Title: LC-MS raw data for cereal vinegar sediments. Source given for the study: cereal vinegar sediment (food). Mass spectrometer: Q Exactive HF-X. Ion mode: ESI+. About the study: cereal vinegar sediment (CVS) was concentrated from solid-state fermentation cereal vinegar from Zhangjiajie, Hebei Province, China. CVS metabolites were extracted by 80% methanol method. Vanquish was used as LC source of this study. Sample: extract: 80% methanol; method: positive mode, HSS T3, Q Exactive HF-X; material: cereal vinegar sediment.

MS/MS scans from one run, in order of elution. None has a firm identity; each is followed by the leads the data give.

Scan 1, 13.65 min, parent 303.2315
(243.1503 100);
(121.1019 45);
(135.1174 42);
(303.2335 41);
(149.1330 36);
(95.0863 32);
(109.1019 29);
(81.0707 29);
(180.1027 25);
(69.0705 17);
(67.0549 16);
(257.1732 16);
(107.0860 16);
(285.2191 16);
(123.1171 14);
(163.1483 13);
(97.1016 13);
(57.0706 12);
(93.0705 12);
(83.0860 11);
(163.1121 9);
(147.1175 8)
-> Main product ions: 149.1330 C11H17+, 135.1174 C10H15+, 121.1019 C9H13+. The ion is C20H31O2+.

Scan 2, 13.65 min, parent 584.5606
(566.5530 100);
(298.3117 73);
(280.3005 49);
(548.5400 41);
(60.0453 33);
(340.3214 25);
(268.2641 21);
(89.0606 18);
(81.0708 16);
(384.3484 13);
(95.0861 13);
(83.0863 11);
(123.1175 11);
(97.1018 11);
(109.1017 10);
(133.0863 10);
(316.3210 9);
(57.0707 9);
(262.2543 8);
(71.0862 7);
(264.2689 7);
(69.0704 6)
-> Losses from the precursor: H2O to 566.5530. Fragment formulas: 566.5530 C36H72NO3+, 298.3117 C19H40NO+. Ion C36H74NO4+, likely [M+H]+ of C36H73NO4; structure open.

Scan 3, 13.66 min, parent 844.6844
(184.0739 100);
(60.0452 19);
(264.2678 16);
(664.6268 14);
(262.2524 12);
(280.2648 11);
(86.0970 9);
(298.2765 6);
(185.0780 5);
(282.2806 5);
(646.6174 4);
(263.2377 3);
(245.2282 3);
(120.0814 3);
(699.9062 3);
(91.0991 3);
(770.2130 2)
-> Small ions: 86.0970 C5H12N+, 60.0452 C2H6NO+.

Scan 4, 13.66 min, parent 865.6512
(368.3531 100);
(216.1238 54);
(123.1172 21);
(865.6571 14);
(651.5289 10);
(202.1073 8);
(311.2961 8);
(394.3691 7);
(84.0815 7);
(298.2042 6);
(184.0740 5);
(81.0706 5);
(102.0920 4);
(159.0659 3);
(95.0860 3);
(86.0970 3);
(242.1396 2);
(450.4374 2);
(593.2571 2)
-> Small ions: 123.1172 C9H15+, 84.0815 C5H10N+.

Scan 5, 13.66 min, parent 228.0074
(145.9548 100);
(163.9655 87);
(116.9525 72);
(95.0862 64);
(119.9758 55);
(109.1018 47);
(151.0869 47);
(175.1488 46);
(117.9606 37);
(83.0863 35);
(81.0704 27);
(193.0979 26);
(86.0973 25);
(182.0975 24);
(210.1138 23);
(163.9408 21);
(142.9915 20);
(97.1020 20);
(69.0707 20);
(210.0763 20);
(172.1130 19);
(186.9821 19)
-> No confident match or formula.

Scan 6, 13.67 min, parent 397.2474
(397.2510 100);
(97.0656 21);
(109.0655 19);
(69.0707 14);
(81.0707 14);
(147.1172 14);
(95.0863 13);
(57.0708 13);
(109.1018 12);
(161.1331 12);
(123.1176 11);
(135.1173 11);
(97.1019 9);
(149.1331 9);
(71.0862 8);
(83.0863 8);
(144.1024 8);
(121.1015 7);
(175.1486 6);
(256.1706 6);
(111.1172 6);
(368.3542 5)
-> Small ions: 161.1331 C12H17+, 147.1172 C11H15+, 109.1018 C8H13+, 109.0655 C7H9O+, 97.0656 C6H9O+, 95.0863 C7H11+, 81.0707 C6H9+, 69.0707 C5H9+. Candidate ion formulas, none certain: C24H33N2O3+ 0.17.

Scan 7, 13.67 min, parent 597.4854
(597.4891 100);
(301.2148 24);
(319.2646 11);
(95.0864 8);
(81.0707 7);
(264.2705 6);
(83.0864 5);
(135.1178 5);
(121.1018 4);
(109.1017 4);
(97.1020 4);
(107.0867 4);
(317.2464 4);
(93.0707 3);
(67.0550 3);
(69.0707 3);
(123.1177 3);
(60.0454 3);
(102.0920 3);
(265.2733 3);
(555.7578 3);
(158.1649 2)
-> Assigned ions: 319.2646 C21H35O2+, 301.2148 C18H30NaO2+. Ion C37H66NaO4+, likely [M+Na]+ of C37H66O4; structure open.
Candidates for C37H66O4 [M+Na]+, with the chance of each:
- CCC=CCC=CCC=CCCCCCCCC(=O)OC(CCCCCCCCCC)CCCCCCCC(=O)O, p=15%
- 8-[(Z)-nonadec-9-enoyl]oxyoctadeca-9,12-dienoic acid, CCCCCC=CCC=CC(CCCCCCC(=O)O)OC(=O)CCCCCCCC=CCCCCCCCCC, p=6%
- not listed, p=79%

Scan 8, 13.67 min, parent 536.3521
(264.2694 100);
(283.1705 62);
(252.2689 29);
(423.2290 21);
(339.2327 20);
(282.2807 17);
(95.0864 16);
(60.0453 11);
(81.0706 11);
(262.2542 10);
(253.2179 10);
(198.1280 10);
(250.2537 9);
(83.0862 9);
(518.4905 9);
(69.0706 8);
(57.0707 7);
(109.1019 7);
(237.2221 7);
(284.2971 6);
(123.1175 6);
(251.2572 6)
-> Candidate ion formulas, none certain: C37H46NO2+ 0.58. If C37H46NO2+: fragment formulas: 283.1705 C19H23O2+, 264.2694 C18H34N+, 252.2689 C17H34N+.

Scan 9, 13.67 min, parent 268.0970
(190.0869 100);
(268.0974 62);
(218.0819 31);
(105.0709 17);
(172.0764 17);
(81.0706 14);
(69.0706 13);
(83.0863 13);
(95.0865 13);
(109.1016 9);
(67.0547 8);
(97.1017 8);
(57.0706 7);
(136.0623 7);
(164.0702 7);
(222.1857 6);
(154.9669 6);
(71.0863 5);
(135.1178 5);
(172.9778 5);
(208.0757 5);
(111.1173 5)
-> Tentative composition C16H14NO3+. The call may need more than this one scan.

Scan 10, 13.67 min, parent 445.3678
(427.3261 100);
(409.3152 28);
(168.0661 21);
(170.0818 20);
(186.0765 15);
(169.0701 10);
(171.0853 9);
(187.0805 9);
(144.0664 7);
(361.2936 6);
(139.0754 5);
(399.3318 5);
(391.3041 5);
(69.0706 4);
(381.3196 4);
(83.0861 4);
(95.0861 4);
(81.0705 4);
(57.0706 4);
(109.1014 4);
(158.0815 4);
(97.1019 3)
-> The ion is C29H49O3+. This scan alone may not settle the call. Some main peaks are unassigned, so the spectrum may be mixed.

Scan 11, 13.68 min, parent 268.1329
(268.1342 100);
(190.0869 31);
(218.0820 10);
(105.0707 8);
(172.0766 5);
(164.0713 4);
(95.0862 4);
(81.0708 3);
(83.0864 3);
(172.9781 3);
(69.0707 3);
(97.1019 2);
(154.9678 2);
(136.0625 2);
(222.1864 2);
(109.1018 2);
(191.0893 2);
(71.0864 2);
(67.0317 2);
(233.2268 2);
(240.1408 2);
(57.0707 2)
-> Losses from the precursor: C6H6 to 190.0869. Peaks explained: 190.0869 C11H12NO2+, 172.0766 C11H10NO+, 164.0713 C9H10NO2+, 105.0707 C8H9+, 95.0862 C7H11+, 81.0708 C6H9+. Tentative composition C17H18NO2+.

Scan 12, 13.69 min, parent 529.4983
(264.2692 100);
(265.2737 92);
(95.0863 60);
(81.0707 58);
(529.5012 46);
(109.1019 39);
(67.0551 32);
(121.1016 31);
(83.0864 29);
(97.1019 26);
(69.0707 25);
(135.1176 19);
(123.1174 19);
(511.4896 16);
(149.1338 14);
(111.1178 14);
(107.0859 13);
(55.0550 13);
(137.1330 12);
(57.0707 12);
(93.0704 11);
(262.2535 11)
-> Losses from the precursor: H2O to 511.4896. Fragments: 121.1016 C9H13+, 109.1019 C8H13+, 95.0863 C7H11+, 83.0864 C6H11+, 81.0707 C6H9+, 67.0551 C5H7+. The ion is C36H65O2+. Class: Fatty Acyls.

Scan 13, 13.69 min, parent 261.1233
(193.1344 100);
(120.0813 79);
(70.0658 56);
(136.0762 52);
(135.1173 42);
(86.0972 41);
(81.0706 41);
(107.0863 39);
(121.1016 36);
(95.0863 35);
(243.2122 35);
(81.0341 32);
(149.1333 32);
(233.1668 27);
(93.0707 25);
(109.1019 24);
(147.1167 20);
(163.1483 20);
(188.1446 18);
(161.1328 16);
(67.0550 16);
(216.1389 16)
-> Candidate ion formulas, none certain: C14H17N2O3+ 0.68. If C14H17N2O3+: fragment formulas: 136.0762 C8H10NO+, 135.1173 C10H15+, 120.0813 C8H10N+, 86.0972 C5H12N+, 81.0706 C6H9+, 70.0658 C4H8N+.

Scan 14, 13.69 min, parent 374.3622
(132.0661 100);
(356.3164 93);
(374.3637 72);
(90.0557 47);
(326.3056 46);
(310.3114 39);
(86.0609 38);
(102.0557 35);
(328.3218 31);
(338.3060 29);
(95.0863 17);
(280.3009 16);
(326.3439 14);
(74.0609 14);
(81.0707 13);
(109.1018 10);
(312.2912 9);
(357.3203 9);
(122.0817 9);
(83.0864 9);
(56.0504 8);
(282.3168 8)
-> Losses from the precursor: C2H6O to 328.3218. Small ions: 132.0661 C5H10NO3+, 109.1018 C8H13+, 102.0557 C4H8NO2+, 95.0863 C7H11+, 90.0557 C3H8NO2+, 86.0609 C4H8NO+, 81.0707 C6H9+, 74.0609 C3H8NO+.

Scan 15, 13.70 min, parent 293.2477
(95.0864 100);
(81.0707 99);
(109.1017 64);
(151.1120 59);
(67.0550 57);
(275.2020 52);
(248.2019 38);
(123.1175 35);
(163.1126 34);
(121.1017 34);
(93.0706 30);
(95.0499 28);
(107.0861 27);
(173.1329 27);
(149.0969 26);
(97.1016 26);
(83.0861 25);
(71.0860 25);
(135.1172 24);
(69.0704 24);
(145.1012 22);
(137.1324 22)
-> Main product ions: 151.1120 C10H15O+, 123.1175 C9H15+, 109.1017 C8H13+, 95.0864 C7H11+, 81.0707 C6H9+, 67.0550 C5H7+. Tentatively the lipid FA 18:3 methyl ester (C19H32O2, [M+H]+).

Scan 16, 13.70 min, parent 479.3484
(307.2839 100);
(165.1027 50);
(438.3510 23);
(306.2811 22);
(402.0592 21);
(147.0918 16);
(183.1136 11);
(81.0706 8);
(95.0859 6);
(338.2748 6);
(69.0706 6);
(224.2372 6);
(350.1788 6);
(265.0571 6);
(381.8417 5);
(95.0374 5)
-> Small ions: 165.1027 C9H13N2O+, 95.0859 C7H11+, 81.0706 C6H9+, 69.0706 C5H9+.

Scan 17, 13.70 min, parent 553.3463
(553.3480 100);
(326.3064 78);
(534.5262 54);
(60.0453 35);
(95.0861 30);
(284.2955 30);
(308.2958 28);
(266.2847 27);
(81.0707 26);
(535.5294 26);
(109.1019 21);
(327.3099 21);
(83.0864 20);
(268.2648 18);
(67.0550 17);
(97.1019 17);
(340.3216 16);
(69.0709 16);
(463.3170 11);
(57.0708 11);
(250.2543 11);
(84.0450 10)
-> Small ions: 109.1019 C8H13+, 97.1019 C7H13+, 95.0861 C7H11+, 84.0450 C4H6NO+, 83.0864 C6H11+, 81.0707 C6H9+, 67.0550 C5H7+.

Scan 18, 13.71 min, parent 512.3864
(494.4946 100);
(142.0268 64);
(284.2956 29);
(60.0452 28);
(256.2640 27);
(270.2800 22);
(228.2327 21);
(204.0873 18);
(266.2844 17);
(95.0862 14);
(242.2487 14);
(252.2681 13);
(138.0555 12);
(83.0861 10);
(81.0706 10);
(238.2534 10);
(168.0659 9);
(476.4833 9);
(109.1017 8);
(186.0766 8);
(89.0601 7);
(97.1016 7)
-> Assigned ions: 284.2956 C18H38NO+, 142.0268 C2H9NO4P+, 60.0452 C2H6NO+. Tentative composition C29H55NO4P+.

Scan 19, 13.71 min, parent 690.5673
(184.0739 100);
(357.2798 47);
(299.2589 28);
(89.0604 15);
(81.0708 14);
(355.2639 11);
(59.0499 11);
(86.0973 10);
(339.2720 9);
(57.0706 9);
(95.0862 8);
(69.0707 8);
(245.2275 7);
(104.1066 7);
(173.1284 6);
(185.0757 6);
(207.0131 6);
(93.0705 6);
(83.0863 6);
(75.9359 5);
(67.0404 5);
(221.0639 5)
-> Small ions: 95.0862 C7H11+, 93.0705 C7H9+, 89.0604 C4H9O2+, 86.0973 C5H12N+, 81.0708 C6H9+, 69.0707 C5H9+, 59.0499 C3H7O+, 57.0706 C4H9+.

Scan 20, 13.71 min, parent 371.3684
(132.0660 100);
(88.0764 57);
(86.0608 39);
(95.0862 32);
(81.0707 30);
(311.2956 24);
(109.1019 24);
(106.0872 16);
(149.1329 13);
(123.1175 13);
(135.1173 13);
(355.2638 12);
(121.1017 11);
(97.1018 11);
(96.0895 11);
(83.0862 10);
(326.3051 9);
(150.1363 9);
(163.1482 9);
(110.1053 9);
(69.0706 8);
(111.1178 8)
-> Tentative composition C27H47+. This scan alone may not settle the call. Some main peaks are unassigned, so the spectrum may be mixed.

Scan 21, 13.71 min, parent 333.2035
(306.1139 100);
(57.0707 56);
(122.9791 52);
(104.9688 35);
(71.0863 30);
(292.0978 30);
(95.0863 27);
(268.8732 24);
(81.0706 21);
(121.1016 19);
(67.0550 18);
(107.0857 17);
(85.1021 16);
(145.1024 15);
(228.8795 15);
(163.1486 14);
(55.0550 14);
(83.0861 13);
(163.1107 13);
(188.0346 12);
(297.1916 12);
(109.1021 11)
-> Small ions: 163.1486 C12H19+, 121.1016 C9H13+, 107.0857 C8H11+, 95.0863 C7H11+, 85.1021 C6H13+, 81.0706 C6H9+, 71.0863 C5H11+, 67.0550 C5H7+.

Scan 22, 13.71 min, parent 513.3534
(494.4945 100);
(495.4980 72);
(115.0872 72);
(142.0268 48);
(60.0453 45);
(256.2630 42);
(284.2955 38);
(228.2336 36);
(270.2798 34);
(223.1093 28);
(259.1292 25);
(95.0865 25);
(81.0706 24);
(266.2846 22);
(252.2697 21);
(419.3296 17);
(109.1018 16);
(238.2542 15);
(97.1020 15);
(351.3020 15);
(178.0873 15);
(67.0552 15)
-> Losses from the precursor: C6H10O5 to 351.3020. Small ions: 115.0872 C5H11N2O+, 109.1018 C8H13+, 97.1020 C7H13+, 95.0865 C7H11+, 81.0706 C6H9+.
